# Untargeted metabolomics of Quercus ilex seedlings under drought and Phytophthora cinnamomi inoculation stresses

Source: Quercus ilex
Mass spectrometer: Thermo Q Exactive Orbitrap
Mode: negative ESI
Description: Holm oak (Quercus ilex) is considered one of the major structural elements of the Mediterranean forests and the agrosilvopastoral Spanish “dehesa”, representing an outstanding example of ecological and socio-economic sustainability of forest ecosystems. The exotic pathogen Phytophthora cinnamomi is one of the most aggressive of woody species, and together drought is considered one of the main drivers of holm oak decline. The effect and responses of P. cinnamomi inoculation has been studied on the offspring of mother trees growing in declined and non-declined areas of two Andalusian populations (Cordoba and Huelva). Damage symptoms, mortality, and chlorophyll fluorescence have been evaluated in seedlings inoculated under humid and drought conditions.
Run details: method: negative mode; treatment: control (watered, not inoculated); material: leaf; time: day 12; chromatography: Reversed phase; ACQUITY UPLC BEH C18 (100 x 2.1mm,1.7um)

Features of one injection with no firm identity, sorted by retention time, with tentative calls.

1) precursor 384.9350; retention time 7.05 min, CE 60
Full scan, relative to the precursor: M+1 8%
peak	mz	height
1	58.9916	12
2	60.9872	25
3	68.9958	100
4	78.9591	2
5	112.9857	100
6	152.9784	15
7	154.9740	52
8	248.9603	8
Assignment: Likely inorganic or metal-containing ion. Estimated probability 0.80.

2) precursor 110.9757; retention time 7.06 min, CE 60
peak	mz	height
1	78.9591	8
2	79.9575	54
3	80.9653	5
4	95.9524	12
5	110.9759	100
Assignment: [M-H]- of CH4O4S, probably Methyl bisulfate, COS(=O)(=O)O. Estimated probability 0.81.
Possible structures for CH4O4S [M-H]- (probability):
  81% Methyl bisulfate, COS(=O)(=O)O
  19% none of these

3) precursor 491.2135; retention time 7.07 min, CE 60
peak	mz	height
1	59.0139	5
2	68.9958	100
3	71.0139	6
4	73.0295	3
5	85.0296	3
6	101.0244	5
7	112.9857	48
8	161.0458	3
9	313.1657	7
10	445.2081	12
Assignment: Ion formula probably C22H35O12-. Much of the strong signal is not assigned to this ion. The spectrum may be mixed.

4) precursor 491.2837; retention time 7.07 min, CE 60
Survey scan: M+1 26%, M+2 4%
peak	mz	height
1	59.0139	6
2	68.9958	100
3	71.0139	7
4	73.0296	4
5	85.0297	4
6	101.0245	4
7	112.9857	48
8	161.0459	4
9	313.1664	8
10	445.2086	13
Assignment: Ion formula probably C22H44NaO10-. This ion alone may not settle the call. Estimated probability 0.72.

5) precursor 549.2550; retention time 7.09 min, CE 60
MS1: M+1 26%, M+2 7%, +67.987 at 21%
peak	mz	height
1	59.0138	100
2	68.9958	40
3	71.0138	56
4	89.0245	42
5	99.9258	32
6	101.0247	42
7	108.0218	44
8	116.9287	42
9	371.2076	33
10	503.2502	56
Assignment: Losses from the precursor: CH2O2 to 503.2502. Ion formula probably C25H41O13-. Estimated probability 0.87.

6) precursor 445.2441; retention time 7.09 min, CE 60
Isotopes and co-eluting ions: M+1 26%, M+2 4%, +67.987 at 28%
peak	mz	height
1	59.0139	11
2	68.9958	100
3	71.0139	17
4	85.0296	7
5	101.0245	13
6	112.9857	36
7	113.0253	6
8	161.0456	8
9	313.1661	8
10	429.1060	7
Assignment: Low-mass fragments fit 161.0456 C6H9O5-, 101.0245 C4H5O3-, 85.0296 C4H5O2-, 71.0139 C3H3O2-, 59.0139 C2H3O2-. No confident formula. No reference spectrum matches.

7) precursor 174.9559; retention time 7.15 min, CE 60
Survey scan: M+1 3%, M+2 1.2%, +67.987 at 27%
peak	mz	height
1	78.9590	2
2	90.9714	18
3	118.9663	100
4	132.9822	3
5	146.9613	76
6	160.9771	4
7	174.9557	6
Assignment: Likely calcium adduct ion: CaC3H3O6-. Estimated probability 0.89.

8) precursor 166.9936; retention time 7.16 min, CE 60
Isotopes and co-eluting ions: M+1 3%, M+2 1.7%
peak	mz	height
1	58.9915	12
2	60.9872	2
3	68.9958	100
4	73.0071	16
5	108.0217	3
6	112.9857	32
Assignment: [M-H]- of C3H2F6O, probably Hexafluoro-2-propanol, OC(C(F)(F)F)C(F)(F)F. Estimated probability 0.72.
Possible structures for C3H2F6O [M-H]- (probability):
  72% Hexafluoro-2-propanol, OC(C(F)(F)F)C(F)(F)F
  28% none of these
